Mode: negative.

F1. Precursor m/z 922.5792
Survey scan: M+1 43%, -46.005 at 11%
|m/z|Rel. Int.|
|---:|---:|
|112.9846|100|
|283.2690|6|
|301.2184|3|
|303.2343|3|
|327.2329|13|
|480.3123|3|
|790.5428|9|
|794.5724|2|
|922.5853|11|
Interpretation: Best ion formula, uncertain: C48H86NNaO12P-. Another ion of the same compound would help confirm this. It comes off at 9.9 min. CE 25.
Peaks:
  112.9846 C2H2NaO4-
  327.2329 C22H31O2-
  922.5853 precursor

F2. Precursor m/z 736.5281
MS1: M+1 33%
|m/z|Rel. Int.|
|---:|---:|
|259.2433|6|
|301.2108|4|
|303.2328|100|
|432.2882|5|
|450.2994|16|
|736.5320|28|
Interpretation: Best ion formula, uncertain: C42H75NO7P-. It comes off at 9.9 min. CE 25.
Peaks:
  259.2433 C19H31-
  303.2328 C20H31O2-
  432.2882 C22H43NO5P-
  450.2994 C22H45NO6P-
  736.5320 precursor

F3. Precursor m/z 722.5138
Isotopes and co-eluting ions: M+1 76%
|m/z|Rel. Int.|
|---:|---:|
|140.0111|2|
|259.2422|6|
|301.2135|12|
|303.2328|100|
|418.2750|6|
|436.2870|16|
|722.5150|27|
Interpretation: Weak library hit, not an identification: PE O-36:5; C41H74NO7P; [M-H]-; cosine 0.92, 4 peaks. It comes off at 9.9 min. CE 25.

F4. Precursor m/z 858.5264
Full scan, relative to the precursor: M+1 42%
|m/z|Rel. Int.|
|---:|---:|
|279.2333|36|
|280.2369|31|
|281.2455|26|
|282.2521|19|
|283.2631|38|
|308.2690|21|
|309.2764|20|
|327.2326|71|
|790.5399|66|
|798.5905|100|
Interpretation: Ion formula C46H78NNaO10P-; adduct and structure open. Likely class: Glycerophospholipids. Another ion of the same compound would help confirm this. It comes off at 10.0 min. CE 25.
Peaks:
  279.2333 C18H31O2-
  281.2455 C16H34NaO2-
  283.2631 C18H35O2-
  309.2764 C18H38NaO2-
  327.2326 C22H31O2-
  790.5399 C45H77NO8P- loss of CHNaO2

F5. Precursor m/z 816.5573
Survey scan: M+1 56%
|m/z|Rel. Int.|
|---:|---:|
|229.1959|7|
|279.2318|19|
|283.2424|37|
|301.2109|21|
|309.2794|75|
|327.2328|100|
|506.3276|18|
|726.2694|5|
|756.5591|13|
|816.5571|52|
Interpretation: Tentatively the lipid PE 42:7 (C47H80NO8P, [M-H]-). It comes off at 10.0 min. CE 25.
Peaks:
  229.1959 C17H25-
  279.2318 C18H31O2-
  283.2424 C21H31-
  309.2794 C20H37O2-
  327.2328 C22H31O2-
  506.3276 C32H44NO4-
  816.5571 precursor

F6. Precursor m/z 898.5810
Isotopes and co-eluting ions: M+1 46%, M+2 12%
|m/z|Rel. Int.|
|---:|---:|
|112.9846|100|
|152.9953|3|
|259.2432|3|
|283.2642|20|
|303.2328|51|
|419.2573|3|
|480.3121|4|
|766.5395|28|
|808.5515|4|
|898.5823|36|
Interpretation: Ion formula C48H85NO12P-; adduct and structure open. A better scan would help confirm this. It comes off at 10.0 min. CE 25.

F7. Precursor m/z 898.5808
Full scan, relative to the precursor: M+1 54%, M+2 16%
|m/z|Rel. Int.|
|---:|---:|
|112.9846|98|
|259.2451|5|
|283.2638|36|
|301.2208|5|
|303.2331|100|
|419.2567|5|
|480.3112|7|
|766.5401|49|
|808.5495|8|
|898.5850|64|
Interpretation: Ion formula C48H85NO12P-; adduct and structure open. Likely class: Glycerophospholipids. A better scan would help confirm this. It comes off at 10.1 min. CE 25.
Peaks:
  283.2638 C18H35O2-
  303.2331 C20H31O2-
  419.2567 C21H40O6P-
  480.3112 C30H42NO4-
  766.5401 C43H77NO8P- loss of C5H8O4
  808.5495 C45H79NO9P- loss of C3H6O3
  898.5850 precursor

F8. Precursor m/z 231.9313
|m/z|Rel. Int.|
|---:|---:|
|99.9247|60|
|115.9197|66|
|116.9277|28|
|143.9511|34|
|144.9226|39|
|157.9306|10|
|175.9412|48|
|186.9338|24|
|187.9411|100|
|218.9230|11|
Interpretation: Reads as inorganic or metal-containing ion. It comes off at 10.1 min. CE 25.

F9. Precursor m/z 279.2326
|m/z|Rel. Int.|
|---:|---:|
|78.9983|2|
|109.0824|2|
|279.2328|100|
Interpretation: Ion formula C18H31O2-; adduct and structure open. Possibly formed in the source. It comes off at 10.1 min. CE 25.

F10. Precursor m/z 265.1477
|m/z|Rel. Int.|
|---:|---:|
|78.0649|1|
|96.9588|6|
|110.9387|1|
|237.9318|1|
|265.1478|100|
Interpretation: Ion formula C12H25O4S-; adduct and structure open. A better scan would help confirm this. It comes off at 10.2 min. CE 25.

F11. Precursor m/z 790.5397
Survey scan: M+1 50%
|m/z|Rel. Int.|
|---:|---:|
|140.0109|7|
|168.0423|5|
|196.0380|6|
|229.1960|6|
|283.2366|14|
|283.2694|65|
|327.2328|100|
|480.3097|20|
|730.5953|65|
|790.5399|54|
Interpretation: C45H77NO8P-; most likely C45H78NO8P as [M-H]-. No structure assigned. It comes off at 10.2 min. CE 25.

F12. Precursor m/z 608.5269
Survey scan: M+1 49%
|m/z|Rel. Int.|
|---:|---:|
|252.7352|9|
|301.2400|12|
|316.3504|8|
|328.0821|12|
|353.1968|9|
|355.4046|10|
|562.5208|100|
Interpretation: Best ion formula, uncertain: C37H70NO5-. It comes off at 10.3 min. CE 25.
Peaks:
  301.2400 C20H31NO-•
  562.5208 C36H68NO3- loss of CH2O2

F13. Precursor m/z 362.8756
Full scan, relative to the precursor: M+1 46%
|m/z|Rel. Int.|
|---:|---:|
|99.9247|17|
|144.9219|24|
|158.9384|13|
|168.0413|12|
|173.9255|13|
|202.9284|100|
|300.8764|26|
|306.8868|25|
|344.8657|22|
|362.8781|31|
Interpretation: Reads as inorganic or metal-containing ion. It comes off at 10.3 min. CE 25.

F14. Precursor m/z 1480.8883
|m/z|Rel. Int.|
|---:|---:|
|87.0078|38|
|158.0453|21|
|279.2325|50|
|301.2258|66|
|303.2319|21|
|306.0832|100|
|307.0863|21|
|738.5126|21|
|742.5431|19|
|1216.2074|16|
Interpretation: [M-H]- of C73H131N3O27; a weak lead is CCCCCCCCC=CCCCCCCCCCCCCCC(=O)NC(COC1OC(CO)C(OC2OC(CO)C(OC3OC(CO)C(O)C(O)C3NC(C)=O)C(OC3(C(=O)O)CC(O)C(NC(=O)CO)C(C(O)C(O)CO)O3)C2O)C(O)C1O)C(O)C=CCCCCCCCCCCCCC or something close to it. A better scan would help confirm this. It comes off at 10.3 min. CE 25.
Candidates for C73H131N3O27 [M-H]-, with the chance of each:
  CCCCCCCCC=CCCCCCCCCCCCCCC(=O)NC(COC1OC(CO)C(OC2OC(CO)C(OC3OC(CO)C(O)C(O)C3NC(C)=O)C(OC3(C(=O)O)CC(O)C(NC(=O)CO)C(C(O)C(O)CO)O3)C2O)C(O)C1O)C(O)C=CCCCCCCCCCCCCC: 0.56
  other: 0.44
Peaks:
  87.0078 C3H3O3-
  158.0453 C6H8NO4-
  279.2325 C18H31O2-
  306.0832 C11H16NO9-

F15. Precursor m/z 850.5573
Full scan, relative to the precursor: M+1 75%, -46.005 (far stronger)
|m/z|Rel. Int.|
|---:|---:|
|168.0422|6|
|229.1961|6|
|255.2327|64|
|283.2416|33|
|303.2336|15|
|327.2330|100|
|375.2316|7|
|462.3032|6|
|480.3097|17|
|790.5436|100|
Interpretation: Ion formula C47H81NO10P-; adduct and structure open. Likely class: Glycerophospholipids. It comes off at 10.4 min. CE 25.
Peaks:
  168.0422 C4H11NO4P-
  229.1961 C17H25-
  255.2327 C16H31O2-
  303.2336 C20H31O2-
  327.2330 C22H31O2-
  375.2316 C26H31O2-
  480.3097 C23H47NO7P-

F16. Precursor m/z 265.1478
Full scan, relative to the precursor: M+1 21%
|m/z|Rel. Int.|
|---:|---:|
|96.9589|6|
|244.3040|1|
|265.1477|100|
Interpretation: Ion formula C12H25O4S-; adduct and structure open. A better scan would help confirm this. It comes off at 10.4 min. CE 25.

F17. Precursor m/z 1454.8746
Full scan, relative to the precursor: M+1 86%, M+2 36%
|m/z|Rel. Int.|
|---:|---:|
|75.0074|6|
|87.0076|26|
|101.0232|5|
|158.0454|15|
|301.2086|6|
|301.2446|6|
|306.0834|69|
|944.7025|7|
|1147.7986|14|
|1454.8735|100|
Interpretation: [M-H]- of C71H129N3O27; a weak lead is CCCCCCCCCCCCCC=CC(O)C(COC1OC(CO)C(OC2OC(CO)C(OC3OC(CO)C(O)C(O)C3NC(C)=O)C(OC3(C(=O)O)CC(O)C(NC(=O)CO)C(C(O)C(O)CO)O3)C2O)C(O)C1O)NC(=O)CCCCCCCCCCCCCCCCCCCCC or something close to it. Likely class: Sphingolipids. It comes off at 10.4 min. CE 25.
Candidates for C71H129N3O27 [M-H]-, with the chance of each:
  CCCCCCCCCCCCCC=CC(O)C(COC1OC(CO)C(OC2OC(CO)C(OC3OC(CO)C(O)C(O)C3NC(C)=O)C(OC3(C(=O)O)CC(O)C(NC(=O)CO)C(C(O)C(O)CO)O3)C2O)C(O)C1O)NC(=O)CCCCCCCCCCCCCCCCCCCCC: 0.16
  other: 0.84
Peaks:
  158.0454 C6H8NO4-
  306.0834 C11H16NO9-
  944.7025 C52H98NO13-
  1454.8735 precursor

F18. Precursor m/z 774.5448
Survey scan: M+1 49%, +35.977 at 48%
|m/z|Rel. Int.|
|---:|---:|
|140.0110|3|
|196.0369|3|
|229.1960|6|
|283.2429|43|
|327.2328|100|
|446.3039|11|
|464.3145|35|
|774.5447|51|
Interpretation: Tentatively the lipid PE O-40:7 (C45H78NO7P, [M-H]-). It comes off at 10.4 min. CE 25.
Peaks:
  229.1960 C17H25-
  283.2429 C21H31-
  327.2328 C22H31O2-
  446.3039 C23H45NO5P-
  464.3145 C23H47NO6P-
  774.5447 precursor

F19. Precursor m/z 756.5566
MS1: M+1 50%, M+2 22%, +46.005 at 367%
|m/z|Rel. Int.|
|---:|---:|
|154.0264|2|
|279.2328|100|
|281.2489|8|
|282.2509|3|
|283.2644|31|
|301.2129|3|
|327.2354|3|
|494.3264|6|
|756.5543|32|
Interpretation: C42H79NO8P-; most likely C42H80NO8P as [M-H]-. No structure assigned. Likely class: Glycerophospholipids. A better scan would help confirm this. It comes off at 10.4 min. CE 25.
Peaks:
  279.2328 C18H31O2-
  281.2489 C18H33O2-
  283.2644 C18H35O2-
  756.5543 precursor

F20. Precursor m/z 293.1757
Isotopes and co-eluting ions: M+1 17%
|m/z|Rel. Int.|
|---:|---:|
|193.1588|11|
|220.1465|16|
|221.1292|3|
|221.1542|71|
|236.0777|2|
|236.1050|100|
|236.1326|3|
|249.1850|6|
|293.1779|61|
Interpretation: Formula candidates: C17H25O4- 0.93. If C17H25O4-: main product ions: 249.1850 C16H25O2-, 221.1542 C14H21O2-, 193.1588 C13H21O-. It comes off at 10.5 min. CE 25.

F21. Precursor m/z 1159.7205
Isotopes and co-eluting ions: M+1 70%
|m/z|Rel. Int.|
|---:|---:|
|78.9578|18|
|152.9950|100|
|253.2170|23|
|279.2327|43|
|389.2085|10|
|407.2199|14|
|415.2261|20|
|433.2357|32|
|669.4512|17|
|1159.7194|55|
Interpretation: C61H109O16P2-; most likely C61H110O16P2 as [M-H]-. No structure assigned. Likely class: Glycerophospholipids. It comes off at 10.5 min. CE 25.
Candidates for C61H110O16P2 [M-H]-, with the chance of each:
  CCCCCC=CCC=CCCCCCCCC(=O)OCC(COP(=O)(O)OCC(O)COP(=O)(O)OCC(O)COC(=O)CCCCCCCC=CCCCCCC)OC(=O)CCCCCCCC=CCC=CCCCCC: 0.09
  CCCCCC=CCC=CCCCCCCCC(=O)OCC(O)COP(=O)(O)OCC(O)COP(=O)(O)OCC(COC(=O)CCCCCCCC=CCCCCCC)OC(=O)CCCCCCCC=CCC=CCCCCC: 0.06
  CCCCCC=CCC=CCCCCCCCC(=O)OCC(O)COP(=O)(O)OCC(O)COP(=O)(O)OCC(COC(=O)CCCCCCCC=CCC=CCCCCC)OC(=O)CCCCCCCC=CCCCCCC: 0.04
  other: 0.81
Peaks:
  152.9950 C3H6O5P-
  253.2170 C16H29O2-
  279.2327 C18H31O2-
  389.2085 C19H34O6P-
  407.2199 C19H36O7P-
  415.2261 C21H36O6P-
  433.2357 C21H38O7P-
  669.4512 C37H66O8P-
  1159.7194 precursor

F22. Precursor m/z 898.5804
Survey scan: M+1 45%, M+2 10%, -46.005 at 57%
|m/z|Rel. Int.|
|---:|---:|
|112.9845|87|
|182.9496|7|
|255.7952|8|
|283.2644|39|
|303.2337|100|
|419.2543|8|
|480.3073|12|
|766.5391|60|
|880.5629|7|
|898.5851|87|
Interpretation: Ion formula C48H85NO12P-; adduct and structure open. Likely class: Glycerophospholipids. A better scan would help confirm this. It comes off at 10.5 min. CE 25.
Peaks:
  283.2644 C18H35O2-
  303.2337 C20H31O2-
  766.5391 C43H77NO8P- loss of C5H8O4
  898.5851 precursor

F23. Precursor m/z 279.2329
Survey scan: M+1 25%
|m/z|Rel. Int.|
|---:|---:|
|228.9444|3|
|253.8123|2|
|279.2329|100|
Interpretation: Ion formula C18H31O2-; adduct and structure open. Possibly formed in the source. It comes off at 10.6 min. CE 25.

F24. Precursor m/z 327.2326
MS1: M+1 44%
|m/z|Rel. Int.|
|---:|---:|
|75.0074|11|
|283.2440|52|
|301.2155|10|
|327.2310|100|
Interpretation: Best ion formula, uncertain: C22H31O2-. Possibly formed in the source. It comes off at 10.6 min. CE 25.

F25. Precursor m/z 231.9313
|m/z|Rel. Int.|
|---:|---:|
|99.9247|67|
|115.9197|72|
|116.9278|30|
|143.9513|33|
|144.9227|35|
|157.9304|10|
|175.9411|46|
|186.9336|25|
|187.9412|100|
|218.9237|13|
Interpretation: Reads as inorganic or metal-containing ion. It comes off at 10.6 min. CE 25.

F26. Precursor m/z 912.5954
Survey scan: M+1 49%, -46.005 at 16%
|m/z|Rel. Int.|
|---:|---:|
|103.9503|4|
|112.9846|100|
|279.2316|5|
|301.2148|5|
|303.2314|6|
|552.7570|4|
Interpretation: Best ion formula, uncertain: C47H88NNaO12P-. Another ion of the same compound would help confirm this. It comes off at 10.6 min. CE 25.
Peaks:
  112.9846 C2H2NaO4-
  301.2148 C18H30NaO2-

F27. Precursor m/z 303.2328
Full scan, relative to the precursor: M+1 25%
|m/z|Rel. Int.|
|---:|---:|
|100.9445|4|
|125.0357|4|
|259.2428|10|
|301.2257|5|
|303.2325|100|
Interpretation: Ion formula C20H31O2-; adduct and structure open. Possibly formed in the source. It comes off at 10.6 min. CE 25.

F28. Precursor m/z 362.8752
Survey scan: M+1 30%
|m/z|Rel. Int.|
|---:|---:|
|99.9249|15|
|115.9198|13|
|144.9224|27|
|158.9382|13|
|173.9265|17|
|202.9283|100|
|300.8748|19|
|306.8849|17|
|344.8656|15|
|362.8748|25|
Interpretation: Reads as inorganic or metal-containing ion. It comes off at 10.6 min. CE 25.

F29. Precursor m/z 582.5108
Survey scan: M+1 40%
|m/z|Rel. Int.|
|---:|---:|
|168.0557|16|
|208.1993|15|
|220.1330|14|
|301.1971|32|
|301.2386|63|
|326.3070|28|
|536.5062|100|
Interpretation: Ion formula C35H68NO5-; adduct and structure open. A better scan would help confirm this. It comes off at 10.6 min. CE 25.

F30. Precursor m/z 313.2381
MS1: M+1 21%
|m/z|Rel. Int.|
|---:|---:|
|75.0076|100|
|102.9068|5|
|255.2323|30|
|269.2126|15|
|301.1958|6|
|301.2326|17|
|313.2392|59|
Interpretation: C18H33O4-; most likely C18H34O4 as [M-H]-. No structure assigned. It comes off at 10.6 min. CE 25.

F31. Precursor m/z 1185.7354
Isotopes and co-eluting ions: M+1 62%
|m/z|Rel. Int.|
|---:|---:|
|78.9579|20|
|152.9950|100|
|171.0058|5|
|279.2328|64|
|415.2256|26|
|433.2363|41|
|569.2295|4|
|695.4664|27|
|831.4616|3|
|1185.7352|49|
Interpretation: C63H111O16P2-; most likely C63H112O16P2 as [M-H]-. No structure assigned. Likely class: Glycerophospholipids. It comes off at 10.7 min. CE 25.
Candidates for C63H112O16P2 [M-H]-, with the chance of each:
  CCCCCC=CCC=CCCCCCCCC(=O)OCC(O)COP(=O)(O)OCC(O)COP(=O)(O)OCC(COC(=O)CCCCCCCC=CCC=CCCCCC)OC(=O)CCCCCCCC=CCC=CCCCCC: 0.43
  1,2,2'-trilinoleoyl-,1'-monolysocardiolipin, CCCCCC=CCC=CCCCCCCCC(=O)OCC(COP(=O)(O)OCC(O)COP(=O)(O)OCC(CO)OC(=O)CCCCCCCC=CCC=CCCCCC)OC(=O)CCCCCCCC=CCC=CCCCCC: 0.15
  other: 0.42
Peaks:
  152.9950 C3H6O5P-
  171.0058 C3H8O6P-
  279.2328 C18H31O2-
  415.2256 C21H36O6P-
  433.2363 C21H38O7P-
  695.4664 C39H68O8P-
  1185.7352 precursor

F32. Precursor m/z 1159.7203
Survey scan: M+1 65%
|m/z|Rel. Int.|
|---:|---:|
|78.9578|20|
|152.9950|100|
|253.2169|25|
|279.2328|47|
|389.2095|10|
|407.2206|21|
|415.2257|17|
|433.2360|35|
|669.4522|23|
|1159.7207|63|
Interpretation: C61H109O16P2-; most likely C61H110O16P2 as [M-H]-. No structure assigned. Likely class: Glycerophospholipids. It comes off at 10.7 min. CE 25.
Candidates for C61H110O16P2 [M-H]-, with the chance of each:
  CCCCCC=CCC=CCCCCCCCC(=O)OCC(COP(=O)(O)OCC(O)COP(=O)(O)OCC(O)COC(=O)CCCCCCCC=CCCCCCC)OC(=O)CCCCCCCC=CCC=CCCCCC: 0.09
  CCCCCC=CCC=CCCCCCCCC(=O)OCC(O)COP(=O)(O)OCC(O)COP(=O)(O)OCC(COC(=O)CCCCCCCC=CCCCCCC)OC(=O)CCCCCCCC=CCC=CCCCCC: 0.06
  CCCCCC=CCC=CCCCCCCCC(=O)OCC(O)COP(=O)(O)OCC(O)COP(=O)(O)OCC(COC(=O)CCCCCCCC=CCC=CCCCCC)OC(=O)CCCCCCCC=CCCCCCC: 0.04
  other: 0.81
Peaks:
  152.9950 C3H6O5P-
  253.2169 C16H29O2-
  279.2328 C18H31O2-
  389.2095 C19H34O6P-
  407.2206 C19H36O7P-
  415.2257 C21H36O6P-
  433.2360 C21H38O7P-
  1159.7207 precursor

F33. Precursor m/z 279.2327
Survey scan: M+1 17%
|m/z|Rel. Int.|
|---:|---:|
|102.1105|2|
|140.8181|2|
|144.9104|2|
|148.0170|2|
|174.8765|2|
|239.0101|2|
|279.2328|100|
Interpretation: Ion formula C18H31O2-; adduct and structure open. Possibly formed in the source. It comes off at 10.7 min. CE 25.

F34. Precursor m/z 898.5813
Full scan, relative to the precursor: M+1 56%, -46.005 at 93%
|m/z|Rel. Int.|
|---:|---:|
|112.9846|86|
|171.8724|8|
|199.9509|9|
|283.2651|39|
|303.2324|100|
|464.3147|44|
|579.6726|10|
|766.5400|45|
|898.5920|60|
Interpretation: Best ion formula, uncertain: C48H85NO12P-. A better scan would help confirm this. It comes off at 10.7 min. CE 25.
Peaks:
  303.2324 C20H31O2-
  464.3147 C23H47NO6P-
  766.5400 C43H77NO8P- loss of C5H8O4

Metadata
Organism or sample type: Mus musculus
Instrument: Thermo Q Exactive Plus Orbitrap
Preparation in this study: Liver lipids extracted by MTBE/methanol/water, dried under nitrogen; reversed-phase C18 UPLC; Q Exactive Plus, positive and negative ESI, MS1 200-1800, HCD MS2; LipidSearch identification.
Method: negative mode, reversed phase C18
Material: liver
Genotype: wild type
Treatment: 24 h fasting, no NAC
Sample: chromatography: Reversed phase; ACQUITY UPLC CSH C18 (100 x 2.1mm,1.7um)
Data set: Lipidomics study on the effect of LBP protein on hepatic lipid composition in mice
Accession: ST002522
